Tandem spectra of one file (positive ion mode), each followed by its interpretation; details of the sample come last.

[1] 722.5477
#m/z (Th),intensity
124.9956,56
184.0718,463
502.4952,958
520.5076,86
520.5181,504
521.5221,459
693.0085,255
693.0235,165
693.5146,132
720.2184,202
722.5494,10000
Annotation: Best ion formula, uncertain: C40H78NNaO6P+. This ion alone may not settle the call. Elutes at 5.8 min.

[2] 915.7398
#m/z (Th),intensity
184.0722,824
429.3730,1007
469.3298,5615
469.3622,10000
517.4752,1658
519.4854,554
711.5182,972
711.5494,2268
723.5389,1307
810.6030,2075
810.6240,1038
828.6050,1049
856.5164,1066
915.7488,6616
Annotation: Best ion formula, uncertain: C58H100NaO6+. Elutes at 5.5 min.

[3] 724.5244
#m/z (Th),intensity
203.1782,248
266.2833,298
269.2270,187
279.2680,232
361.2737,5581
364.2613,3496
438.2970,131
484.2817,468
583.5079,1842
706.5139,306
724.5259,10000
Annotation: Tentatively the lipid PE O-36:5 (C41H74NO7P, [M+H]+). Estimated probability 0.59. Elutes at 6.7 min.
Fragment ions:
  724.5259: precursor
  706.5139: C41H73NO6P+ loss of H2O
  583.5079: C39H67O3+
  484.2817: C25H43NO6P+
  364.2613: C18H39NO4P+
  361.2737: C23H37O3+
  279.2680: C19H35O+
  266.2833: C18H36N+
  203.1782: C15H23+

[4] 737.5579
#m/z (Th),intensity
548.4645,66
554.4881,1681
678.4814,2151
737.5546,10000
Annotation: C40H79N2NaO6P+; most likely C40H79N2O6P as [M+Na]+. No structure assigned. Estimated probability 0.98. Elutes at 5.7 min.
Fragment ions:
  737.5546: precursor
  678.4814: C37H70NNaO6P+ loss of C3H9N

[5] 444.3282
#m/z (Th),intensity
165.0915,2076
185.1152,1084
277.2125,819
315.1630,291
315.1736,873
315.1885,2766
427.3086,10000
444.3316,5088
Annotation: The ion is C24H46NO6+. This scan alone may not settle the call. Elutes at 6.7 min.

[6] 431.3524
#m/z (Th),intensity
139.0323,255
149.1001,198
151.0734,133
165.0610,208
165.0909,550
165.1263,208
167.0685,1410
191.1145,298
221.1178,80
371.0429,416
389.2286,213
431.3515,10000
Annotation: Best ion formula, uncertain: C28H47O3+. This scan alone may not settle the call. Elutes at 5.4 min.

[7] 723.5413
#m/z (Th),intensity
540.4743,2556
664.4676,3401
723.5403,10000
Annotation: Tentatively the lipid SM 34:2;O2 (C39H77N2O6P, [M+Na]+). Estimated probability 0.55. Elutes at 5.2 min.
Fragment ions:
  723.5403: precursor
  664.4676: C36H68NNaO6P+ loss of C3H9N

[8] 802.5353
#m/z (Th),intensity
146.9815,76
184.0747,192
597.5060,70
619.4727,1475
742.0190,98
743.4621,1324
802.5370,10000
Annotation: Probably PC 36:5, C44H78NO8P, as [M+Na]+. Estimated probability 0.86. Elutes at 5.8 min.
Fragment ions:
  802.5370: precursor
  743.4621: C41H69NaO8P+ loss of C3H9N
  184.0747: C12H10NO+
  146.9815: C2H5NaO4P+

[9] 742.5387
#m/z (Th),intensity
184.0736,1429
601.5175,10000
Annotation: Best ion formula, uncertain: C41H77NO8P+. Likely class: Glycerophospholipids. Estimated probability 0.83. Elutes at 6.5 min.
Fragment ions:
  601.5175: C39H69O4+
  184.0736: C5H15NO4P+

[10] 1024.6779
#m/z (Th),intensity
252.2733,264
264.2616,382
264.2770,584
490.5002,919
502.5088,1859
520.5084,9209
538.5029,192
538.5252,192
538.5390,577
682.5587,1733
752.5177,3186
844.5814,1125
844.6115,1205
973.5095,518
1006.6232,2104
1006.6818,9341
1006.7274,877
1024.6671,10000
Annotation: Best ion formula, uncertain: C52H98NO18+. Elutes at 5.6 min.

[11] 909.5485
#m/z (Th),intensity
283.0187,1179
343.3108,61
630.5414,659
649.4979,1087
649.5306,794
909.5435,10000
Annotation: C47H83NaO13P+; most likely C47H83O13P as [M+Na]+. No structure assigned. Estimated probability 0.78. Elutes at 5.8 min.
Fragment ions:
  909.5435: precursor
  283.0187: C6H13NaO9P+

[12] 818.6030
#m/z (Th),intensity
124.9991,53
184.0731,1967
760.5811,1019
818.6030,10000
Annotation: Best ion formula, uncertain: C48H85NO7P+. Estimated probability 0.64. Elutes at 6.7 min.
Fragment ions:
  818.6030: precursor
  760.5811: C46H81O6P+•
  184.0731: C5H15NO4P+

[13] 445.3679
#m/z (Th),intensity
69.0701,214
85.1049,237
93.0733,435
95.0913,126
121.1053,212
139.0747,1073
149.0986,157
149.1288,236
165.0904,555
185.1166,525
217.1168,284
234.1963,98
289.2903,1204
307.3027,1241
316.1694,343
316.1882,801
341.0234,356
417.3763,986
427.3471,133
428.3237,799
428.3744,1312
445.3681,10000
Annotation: Best ion formula, uncertain: C29H49O3+. This spectrum alone may not be enough to confirm it. Elutes at 5.5 min.

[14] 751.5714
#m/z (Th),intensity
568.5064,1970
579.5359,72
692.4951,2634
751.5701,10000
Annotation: Probably SM 36:2;O2, C41H81N2O6P, as [M+Na]+. Estimated probability 0.82. Elutes at 6.0 min.
Fragment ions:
  751.5701: precursor
  692.4951: C38H72NNaO6P+ loss of C3H9N

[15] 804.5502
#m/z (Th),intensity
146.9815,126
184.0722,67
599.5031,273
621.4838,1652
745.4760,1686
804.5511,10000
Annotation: C44H80NNaO8P+; most likely C44H80NO8P as [M+Na]+. No structure assigned. Likely class: Glycerophospholipids. Estimated probability 0.74. Elutes at 6.0 min.
Fragment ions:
  804.5511: precursor
  745.4760: C41H71NaO8P+ loss of C3H9N
  146.9815: C2H5NaO4P+

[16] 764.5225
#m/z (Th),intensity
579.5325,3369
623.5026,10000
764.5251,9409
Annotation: The ion is C43H75NO8P+. This scan alone may not settle the call. Elutes at 6.2 min.

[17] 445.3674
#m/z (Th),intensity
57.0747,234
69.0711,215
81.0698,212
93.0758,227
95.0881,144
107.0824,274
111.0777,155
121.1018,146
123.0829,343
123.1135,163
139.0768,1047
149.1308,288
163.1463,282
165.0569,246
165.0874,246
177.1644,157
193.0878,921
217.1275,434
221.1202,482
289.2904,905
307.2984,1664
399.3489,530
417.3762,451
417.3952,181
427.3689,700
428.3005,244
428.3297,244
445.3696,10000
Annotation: Best ion formula, uncertain: C29H49O3+. This spectrum alone may not be enough to confirm it. Elutes at 5.9 min.

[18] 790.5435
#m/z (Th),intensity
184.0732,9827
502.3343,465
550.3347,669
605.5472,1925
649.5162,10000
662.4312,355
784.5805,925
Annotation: Best ion formula, uncertain: C45H77NO8P+. Likely class: Glycerophospholipids. Estimated probability 0.83. Elutes at 6.4 min.
Fragment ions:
  605.5472: C39H73O4+
  184.0732: C5H15NO4P+

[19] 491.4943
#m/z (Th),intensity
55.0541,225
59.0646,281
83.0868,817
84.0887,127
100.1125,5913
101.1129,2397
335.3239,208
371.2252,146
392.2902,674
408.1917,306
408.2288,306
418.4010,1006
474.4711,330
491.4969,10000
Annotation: C32H63N2O+; most likely C32H62N2O as [M+H]+. No structure assigned. This scan alone may not settle the call. Estimated probability 0.76. Elutes at 5.4 min.
Fragment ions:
  491.4969: precursor
  100.1125: C6H14N+
Chance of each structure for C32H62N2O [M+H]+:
  CCCCCCCCC=CCCCCCCCCCCCCC(=O)NC1CC(C)(C)NC(C)(C)C1 (in silico): 0.11
  not listed: 0.89

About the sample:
Run type: pooled QC
Method: QTOF positive mode
Project: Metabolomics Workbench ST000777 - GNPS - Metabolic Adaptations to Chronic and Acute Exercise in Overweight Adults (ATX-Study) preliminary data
